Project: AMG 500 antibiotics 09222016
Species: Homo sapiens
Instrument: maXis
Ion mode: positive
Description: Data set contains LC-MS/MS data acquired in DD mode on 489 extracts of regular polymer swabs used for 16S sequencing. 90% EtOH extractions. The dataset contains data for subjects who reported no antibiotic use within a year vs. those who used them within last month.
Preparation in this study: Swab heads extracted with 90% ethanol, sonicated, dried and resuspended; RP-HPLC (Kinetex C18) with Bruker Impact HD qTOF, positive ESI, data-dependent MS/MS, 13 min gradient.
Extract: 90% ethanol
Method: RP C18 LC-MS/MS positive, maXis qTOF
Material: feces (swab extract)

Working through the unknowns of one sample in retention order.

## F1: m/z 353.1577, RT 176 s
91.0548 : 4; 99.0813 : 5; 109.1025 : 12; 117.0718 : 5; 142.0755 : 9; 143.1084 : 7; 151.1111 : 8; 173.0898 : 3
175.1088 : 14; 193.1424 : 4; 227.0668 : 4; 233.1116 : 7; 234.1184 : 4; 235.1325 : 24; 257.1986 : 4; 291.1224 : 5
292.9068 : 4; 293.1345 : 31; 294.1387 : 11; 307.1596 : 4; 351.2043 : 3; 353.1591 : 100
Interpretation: Best ion formula, uncertain: C16H26NaO7+.

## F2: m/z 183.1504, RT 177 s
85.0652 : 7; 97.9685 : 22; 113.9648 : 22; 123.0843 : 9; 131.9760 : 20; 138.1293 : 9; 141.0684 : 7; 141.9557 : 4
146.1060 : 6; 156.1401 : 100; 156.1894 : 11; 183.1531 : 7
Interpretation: Ion formula C10H19N2O+; adduct and structure open. This scan alone may not settle the call. Much of the strong signal is not assigned to this ion.

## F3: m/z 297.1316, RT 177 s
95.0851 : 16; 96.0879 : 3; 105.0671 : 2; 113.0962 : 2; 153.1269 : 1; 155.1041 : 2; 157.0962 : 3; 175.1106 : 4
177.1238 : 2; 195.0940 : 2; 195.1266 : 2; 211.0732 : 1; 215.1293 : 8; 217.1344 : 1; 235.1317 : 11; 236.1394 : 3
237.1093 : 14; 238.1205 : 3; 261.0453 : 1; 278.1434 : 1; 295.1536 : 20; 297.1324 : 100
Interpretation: Likely formula C13H22O6 ([M+Na]+, ion C13H22NaO6+). Confidence 0.94.
Peaks: 297.1324 C13H22NaO6+ precursor; 238.1205 C13H18O4+•; 237.1093 C11H18NaO4+; 235.1317 C12H20NaO3+; 215.1293 C11H19O4+; 175.1106 C10H16NaO+; 155.1041 C7H16NaO2+; 153.1269 C10H17O+; 113.0962 C7H13O+; 95.0851 C7H11+
Possible structures for C13H22O6 [M+Na]+ (probability): 2,2-bis(acetyloxymethyl)pentyl acetate, CCCC(COC(C)=O)(COC(C)=O)COC(C)=O: 0.24; CCCCC(OC(C)=O)C(COC(C)=O)OC(C)=O (in silico): 0.04; 4,7-diacetyloxyheptyl acetate, CC(=O)OCCCC(CCCOC(C)=O)OC(C)=O: 0.04; (3,5-diacetyloxy-2,4-dimethylpentyl) acetate, CC(=O)OCC(C)C(OC(C)=O)C(C)COC(C)=O: 0.03; something else: 0.65

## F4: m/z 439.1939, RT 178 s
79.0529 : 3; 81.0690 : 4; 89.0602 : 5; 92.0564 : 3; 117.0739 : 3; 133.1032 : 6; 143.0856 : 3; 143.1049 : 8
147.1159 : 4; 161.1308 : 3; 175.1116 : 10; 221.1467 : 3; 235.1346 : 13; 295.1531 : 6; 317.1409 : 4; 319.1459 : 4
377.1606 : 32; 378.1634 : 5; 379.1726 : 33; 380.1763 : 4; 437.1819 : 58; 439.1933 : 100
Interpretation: Best ion formula, uncertain: C20H32NaO9+.

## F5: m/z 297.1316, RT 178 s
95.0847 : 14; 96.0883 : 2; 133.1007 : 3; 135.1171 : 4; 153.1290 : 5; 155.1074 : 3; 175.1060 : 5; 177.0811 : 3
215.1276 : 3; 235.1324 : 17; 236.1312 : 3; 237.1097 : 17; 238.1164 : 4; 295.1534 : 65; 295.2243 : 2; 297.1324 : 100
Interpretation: Ion formula C13H22NaO6+; adduct and structure open. This scan alone may not settle the call.

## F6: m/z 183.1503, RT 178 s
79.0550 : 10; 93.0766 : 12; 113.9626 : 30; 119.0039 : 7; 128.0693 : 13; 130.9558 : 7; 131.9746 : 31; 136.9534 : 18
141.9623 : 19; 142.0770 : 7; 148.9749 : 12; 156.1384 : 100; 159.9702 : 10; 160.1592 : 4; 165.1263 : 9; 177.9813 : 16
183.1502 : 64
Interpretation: Likely formula C10H18N2O ([M+H]+, ion C10H19N2O+).

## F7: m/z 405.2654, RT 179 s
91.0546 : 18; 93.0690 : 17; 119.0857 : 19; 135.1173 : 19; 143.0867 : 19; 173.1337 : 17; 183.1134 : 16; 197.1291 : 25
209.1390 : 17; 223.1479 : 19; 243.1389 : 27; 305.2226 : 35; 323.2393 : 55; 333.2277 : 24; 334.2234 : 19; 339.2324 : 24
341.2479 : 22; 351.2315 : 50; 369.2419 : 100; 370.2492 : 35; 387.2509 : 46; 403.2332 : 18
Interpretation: Likely formula C24H36O5 ([M+H]+, ion C24H37O5+).

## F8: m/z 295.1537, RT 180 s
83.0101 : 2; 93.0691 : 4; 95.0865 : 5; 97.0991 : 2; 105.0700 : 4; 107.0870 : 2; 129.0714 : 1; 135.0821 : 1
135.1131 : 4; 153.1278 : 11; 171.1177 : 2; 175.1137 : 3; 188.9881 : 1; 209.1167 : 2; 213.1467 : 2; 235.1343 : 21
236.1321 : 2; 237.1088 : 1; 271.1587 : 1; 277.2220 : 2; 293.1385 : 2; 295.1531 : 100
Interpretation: Likely formula C14H24O5 ([M+Na]+, ion C14H24NaO5+). This scan alone may not settle the call. Confidence 0.88.
Peaks: 295.1531 C14H24NaO5+ precursor; 237.1088 C11H18NaO4+; 235.1343 C14H19O3+; 213.1467 C10H22NaO3+; 209.1167 C12H17O3+; 171.1177 C13H15+; 153.1278 C10H17O+; 105.0700 C8H9+; 95.0865 C7H11+; 93.0691 C7H9+; 83.0101 C2H4NaO2+

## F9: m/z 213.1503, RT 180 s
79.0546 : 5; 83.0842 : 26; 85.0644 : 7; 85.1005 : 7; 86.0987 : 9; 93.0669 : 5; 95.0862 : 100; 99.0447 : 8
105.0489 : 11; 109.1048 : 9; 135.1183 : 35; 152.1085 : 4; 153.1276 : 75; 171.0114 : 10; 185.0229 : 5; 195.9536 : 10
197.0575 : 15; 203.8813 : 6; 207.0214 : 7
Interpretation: Ion formula C12H21O3+; adduct and structure open. This scan alone may not settle the call. Confidence 0.95.
Peaks: 153.1276 C10H17O+; 99.0447 C5H7O2+; 95.0862 C7H11+; 85.1005 C6H13+; 85.0644 C5H9O+; 79.0546 C6H7+

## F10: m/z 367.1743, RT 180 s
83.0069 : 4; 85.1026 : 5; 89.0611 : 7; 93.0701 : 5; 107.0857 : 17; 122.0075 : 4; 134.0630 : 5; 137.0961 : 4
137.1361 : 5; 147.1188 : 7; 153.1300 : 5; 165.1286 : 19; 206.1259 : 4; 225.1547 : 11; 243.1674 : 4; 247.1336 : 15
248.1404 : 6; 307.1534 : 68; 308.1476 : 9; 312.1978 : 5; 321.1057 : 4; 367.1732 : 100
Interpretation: Best ion formula, uncertain: C17H28NaO7+. This scan alone may not settle the call. Confidence 0.80.
Peaks: 367.1732 C17H28NaO7+ precursor; 247.1336 C15H19O3+; 165.1286 C11H17O+; 137.0961 C9H13O+; 107.0857 C8H11+; 93.0701 C7H9+

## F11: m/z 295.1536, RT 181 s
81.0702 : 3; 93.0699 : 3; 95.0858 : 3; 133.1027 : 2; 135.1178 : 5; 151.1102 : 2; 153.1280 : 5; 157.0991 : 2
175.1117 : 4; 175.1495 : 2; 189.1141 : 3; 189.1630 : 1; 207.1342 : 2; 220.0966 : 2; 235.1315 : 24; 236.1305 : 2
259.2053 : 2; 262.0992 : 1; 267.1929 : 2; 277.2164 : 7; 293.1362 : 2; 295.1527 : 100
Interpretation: Likely formula C14H24O5 ([M+Na]+, ion C14H24NaO5+). This scan alone may not settle the call. Confidence 0.89.
Peaks: 295.1527 C14H24NaO5+ precursor; 235.1315 C12H20NaO3+; 175.1117 C12H15O+; 153.1280 C10H17O+; 151.1102 C8H16NaO+; 135.1178 C10H15+; 95.0858 C7H11+; 93.0699 C7H9+; 81.0702 C6H9+

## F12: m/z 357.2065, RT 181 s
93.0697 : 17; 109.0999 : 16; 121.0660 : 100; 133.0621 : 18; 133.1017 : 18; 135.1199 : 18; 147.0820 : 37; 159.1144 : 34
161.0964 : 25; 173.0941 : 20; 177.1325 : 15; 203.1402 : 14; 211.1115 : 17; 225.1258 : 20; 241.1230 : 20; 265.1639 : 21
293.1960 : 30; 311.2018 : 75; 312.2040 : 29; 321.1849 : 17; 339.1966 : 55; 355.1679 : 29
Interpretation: Ion formula C22H29O4+; adduct and structure open. This scan alone may not settle the call.

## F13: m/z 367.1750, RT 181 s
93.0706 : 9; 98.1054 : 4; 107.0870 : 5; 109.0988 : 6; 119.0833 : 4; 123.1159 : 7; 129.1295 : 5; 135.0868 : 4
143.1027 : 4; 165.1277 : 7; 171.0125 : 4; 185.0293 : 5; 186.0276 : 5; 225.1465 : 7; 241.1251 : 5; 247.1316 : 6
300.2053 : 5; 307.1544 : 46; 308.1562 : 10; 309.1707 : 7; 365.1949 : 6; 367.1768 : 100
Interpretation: Neutral losses: C2H4O2 to 307.1544. By mass alone: 165.1277 C11H17O+, 93.0706 C7H9+.

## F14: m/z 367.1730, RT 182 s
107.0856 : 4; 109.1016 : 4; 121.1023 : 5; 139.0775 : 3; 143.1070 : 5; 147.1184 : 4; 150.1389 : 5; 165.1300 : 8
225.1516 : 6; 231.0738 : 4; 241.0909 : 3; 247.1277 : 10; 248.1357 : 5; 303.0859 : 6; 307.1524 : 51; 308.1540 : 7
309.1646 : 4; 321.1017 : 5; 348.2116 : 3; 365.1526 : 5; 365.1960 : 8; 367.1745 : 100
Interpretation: Best ion formula, uncertain: C17H28NaO7+. Confidence 0.59.
Peaks: 367.1745 C17H28NaO7+ precursor; 307.1524 C15H24NaO5+; 143.1070 C8H15O2+; 121.1023 C9H13+; 109.1016 C8H13+; 107.0856 C8H11+

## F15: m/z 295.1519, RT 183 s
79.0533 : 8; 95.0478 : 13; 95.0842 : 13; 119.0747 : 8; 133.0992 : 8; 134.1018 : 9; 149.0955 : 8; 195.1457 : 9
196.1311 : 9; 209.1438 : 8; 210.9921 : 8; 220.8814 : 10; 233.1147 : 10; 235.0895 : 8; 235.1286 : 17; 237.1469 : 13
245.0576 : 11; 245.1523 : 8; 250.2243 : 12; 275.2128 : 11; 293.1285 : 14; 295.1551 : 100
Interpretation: Neutral losses: C6H10O5 to 133.0992.

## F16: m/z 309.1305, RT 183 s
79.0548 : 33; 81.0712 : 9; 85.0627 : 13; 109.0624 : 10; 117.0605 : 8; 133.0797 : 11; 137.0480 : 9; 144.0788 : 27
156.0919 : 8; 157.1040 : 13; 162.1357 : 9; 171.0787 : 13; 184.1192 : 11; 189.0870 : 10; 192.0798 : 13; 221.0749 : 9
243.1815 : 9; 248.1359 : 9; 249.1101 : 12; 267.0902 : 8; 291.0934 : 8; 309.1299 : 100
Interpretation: Best ion formula, uncertain: C14H22NaO6+. This scan alone may not settle the call.

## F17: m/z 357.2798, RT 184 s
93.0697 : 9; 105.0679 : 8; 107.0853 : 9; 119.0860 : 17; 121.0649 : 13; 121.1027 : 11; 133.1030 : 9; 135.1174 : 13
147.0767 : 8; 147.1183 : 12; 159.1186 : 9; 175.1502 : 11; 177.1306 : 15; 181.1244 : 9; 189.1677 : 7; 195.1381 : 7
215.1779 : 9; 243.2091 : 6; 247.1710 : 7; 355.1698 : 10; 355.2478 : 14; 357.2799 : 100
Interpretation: Ion formula C24H37O2+; adduct and structure open.

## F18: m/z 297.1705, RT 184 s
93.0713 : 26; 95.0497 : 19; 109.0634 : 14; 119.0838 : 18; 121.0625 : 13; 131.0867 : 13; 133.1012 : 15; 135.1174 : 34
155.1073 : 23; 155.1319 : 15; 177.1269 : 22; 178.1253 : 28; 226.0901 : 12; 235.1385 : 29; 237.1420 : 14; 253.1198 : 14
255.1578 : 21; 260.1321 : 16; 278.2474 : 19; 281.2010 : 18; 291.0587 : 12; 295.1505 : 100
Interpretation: Best ion formula, uncertain: C16H25O5+. Much of the strong signal is not assigned to this ion.

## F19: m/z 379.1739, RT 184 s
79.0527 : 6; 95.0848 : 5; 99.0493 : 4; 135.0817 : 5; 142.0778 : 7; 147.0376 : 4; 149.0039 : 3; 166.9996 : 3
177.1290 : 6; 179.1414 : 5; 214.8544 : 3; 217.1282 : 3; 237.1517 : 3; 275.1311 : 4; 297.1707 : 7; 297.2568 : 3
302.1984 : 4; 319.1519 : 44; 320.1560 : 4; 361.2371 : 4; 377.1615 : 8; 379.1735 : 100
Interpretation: Best ion formula, uncertain: C18H28NaO7+. Confidence 0.69.
Peaks: 379.1735 C18H28NaO7+ precursor; 319.1519 C16H24NaO5+; 297.1707 C16H25O5+; 179.1414 C10H20NaO+; 142.0778 C11H10+•; 95.0848 C7H11+

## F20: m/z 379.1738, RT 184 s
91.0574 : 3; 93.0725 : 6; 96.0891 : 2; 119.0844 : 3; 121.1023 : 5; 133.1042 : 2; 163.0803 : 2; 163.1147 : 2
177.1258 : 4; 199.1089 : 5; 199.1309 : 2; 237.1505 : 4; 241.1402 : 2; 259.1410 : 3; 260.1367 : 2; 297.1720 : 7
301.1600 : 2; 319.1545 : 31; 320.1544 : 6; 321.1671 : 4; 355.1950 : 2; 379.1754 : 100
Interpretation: Best ion formula, uncertain: C18H28NaO7+. Confidence 0.74.
Peaks: 379.1754 C18H28NaO7+ precursor; 321.1671 C16H26NaO5+; 319.1545 C18H23O5+; 241.1402 C11H22NaO4+; 199.1309 C9H20NaO3+; 199.1089 C12H16NaO+; 177.1258 C10H18NaO+; 121.1023 C9H13+

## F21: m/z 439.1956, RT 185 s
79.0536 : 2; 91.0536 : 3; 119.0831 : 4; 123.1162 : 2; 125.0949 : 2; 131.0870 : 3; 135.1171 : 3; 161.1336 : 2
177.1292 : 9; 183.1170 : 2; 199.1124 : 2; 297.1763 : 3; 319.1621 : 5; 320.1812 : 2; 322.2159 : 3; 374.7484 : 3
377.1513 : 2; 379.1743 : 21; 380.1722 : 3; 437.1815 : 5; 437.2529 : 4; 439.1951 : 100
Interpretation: Best ion formula, uncertain: C20H32NaO9+. This scan alone may not settle the call. Confidence 0.81.
Peaks: 439.1951 C20H32NaO9+ precursor; 379.1743 C18H28NaO7+; 199.1124 C14H15O+; 183.1170 C14H15+; 161.1336 C12H17+; 135.1171 C10H15+; 123.1162 C9H15+; 91.0536 C7H7+; 79.0536 C6H7+

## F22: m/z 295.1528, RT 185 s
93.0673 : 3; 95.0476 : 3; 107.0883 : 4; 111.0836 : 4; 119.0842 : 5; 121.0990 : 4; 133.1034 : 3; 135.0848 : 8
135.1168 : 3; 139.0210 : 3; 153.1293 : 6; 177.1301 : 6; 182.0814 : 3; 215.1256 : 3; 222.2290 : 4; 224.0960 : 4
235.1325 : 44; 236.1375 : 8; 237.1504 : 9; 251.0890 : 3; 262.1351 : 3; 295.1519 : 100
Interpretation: Best ion formula, uncertain: C14H24NaO5+. Confidence 0.57.
Peaks: 295.1519 C14H24NaO5+ precursor; 251.0890 C11H16NaO5+; 235.1325 C14H19O3+; 215.1256 C9H20NaO4+; 135.1168 C10H15+; 95.0476 C4H8NaO+
